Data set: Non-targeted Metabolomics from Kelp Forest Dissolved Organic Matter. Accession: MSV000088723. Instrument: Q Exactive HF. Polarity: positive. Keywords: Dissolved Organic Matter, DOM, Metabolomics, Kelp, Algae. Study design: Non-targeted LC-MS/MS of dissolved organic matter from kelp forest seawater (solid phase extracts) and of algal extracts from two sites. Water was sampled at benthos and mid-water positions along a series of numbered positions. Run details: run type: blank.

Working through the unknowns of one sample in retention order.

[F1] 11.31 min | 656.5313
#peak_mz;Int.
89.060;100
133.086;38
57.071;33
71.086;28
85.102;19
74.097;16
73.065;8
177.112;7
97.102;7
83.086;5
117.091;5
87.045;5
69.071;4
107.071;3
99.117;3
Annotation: Likely CCCCCCCCCCCCCCCCOCCOCCOCCOCCOCCOCCOCCOCCOCCO or a close isomer (C34H70O10, [M+NH4]+). Likely class: Organooxygen compounds. Estimated probability 0.71.
Structure candidates for C34H70O10 [M+NH4]+, most likely first: CCCCCCCCCCCCCCCCOCCOCCOCCOCCOCCOCCOCCOCCOCCO, p=71%; something else, p=29%
Peak assignments: 57.071 = C4H9+; 71.086 = C5H11+; 73.065 = C4H9O+; 83.086 = C6H11+; 85.102 = C6H13+; 87.045 = C4H7O2+; 97.102 = C7H13+; 117.091 = C6H13O2+

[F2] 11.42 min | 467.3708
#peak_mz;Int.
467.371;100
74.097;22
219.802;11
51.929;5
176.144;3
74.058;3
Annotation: The ion is C26H52NaO5+. This ion alone may not settle the call.

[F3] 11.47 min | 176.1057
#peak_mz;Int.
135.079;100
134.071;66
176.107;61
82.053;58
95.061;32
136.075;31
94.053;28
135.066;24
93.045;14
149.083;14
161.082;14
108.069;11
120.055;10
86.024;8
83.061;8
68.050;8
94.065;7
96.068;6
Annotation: Unassigned.

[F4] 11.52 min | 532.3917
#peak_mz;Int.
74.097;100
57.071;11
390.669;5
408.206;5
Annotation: Ion formula probably C32H55NO3P+. Estimated probability 0.53.
Peak assignments: 57.071 = C4H9+

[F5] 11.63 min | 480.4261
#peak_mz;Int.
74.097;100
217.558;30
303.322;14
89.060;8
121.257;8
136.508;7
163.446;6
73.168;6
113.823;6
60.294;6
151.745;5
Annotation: Ion formula probably C26H58NO6+. Likely class: Organooxygen compounds. This scan alone may not settle the call. Estimated probability 0.85.

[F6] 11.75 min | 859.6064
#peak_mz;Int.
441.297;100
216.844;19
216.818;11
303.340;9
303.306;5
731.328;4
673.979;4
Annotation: Ion formula probably C52H84NaO8+.

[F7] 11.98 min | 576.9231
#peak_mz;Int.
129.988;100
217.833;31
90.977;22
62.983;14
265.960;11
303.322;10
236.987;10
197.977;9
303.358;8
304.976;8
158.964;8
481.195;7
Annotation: Likely inorganic or metal-containing ion. Estimated probability 0.80.

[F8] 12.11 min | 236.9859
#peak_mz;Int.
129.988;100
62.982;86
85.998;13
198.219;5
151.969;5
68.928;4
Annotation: Likely inorganic or metal-containing ion. Estimated probability 0.80.

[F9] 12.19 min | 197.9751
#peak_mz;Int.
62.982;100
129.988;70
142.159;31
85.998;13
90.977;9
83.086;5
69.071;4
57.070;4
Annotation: Unassigned.

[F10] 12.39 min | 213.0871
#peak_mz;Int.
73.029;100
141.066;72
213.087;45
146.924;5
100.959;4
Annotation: Likely formula C9H12N2O4 ([M+H]+, ion C9H13N2O4+). Estimated probability 0.90.
Peak assignments: 73.029 = C3H5O2+; 141.066 = C6H9N2O2+; 213.087 = precursor

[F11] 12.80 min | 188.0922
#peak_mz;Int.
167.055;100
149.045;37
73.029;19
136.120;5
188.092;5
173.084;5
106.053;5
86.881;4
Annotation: Likely siloxane background ion. Estimated probability 0.95.

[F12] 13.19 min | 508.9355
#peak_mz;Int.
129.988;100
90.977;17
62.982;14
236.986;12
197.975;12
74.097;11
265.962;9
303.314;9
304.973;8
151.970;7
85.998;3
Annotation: Likely inorganic or metal-containing ion. Estimated probability 0.80.

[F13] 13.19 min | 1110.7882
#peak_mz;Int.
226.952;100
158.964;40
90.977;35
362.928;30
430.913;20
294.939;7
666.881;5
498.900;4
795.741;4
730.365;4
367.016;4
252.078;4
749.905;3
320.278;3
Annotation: Likely salt cluster ion: C16H12O28F6Na15+. Estimated probability 0.89.

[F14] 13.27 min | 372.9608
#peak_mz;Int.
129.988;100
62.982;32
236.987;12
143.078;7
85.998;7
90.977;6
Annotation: Likely inorganic or metal-containing ion. Estimated probability 0.80.

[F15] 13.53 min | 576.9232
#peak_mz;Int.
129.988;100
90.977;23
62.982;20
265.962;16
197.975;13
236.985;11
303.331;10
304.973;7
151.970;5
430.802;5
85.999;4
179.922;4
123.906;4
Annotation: Likely inorganic or metal-containing ion. Estimated probability 0.80.

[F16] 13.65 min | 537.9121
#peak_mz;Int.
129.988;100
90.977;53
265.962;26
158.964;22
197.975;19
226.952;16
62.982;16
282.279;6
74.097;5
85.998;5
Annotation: Likely inorganic or metal-containing ion. Estimated probability 0.80.

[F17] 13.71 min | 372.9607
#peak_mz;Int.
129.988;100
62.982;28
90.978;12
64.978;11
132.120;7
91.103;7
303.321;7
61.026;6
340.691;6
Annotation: Likely inorganic or metal-containing ion. Estimated probability 0.80.

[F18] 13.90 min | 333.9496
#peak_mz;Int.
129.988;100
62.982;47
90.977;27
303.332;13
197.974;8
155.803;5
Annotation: Likely inorganic or metal-containing ion. Estimated probability 0.80.

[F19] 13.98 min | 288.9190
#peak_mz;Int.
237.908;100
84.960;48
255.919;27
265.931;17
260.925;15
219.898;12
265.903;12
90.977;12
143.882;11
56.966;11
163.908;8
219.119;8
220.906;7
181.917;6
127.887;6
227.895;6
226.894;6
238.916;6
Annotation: Likely inorganic or metal-containing ion. Estimated probability 0.80.

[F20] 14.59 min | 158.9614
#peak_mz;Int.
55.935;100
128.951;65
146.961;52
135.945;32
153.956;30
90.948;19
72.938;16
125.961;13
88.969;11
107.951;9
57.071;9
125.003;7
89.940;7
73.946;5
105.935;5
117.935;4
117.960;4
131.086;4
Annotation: Likely inorganic or metal-containing ion. Estimated probability 0.80.

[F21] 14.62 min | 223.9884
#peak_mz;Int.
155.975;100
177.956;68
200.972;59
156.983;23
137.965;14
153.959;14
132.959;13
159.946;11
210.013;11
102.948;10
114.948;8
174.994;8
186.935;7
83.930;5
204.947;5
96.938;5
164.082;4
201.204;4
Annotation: Likely inorganic or metal-containing ion. Estimated probability 0.80.
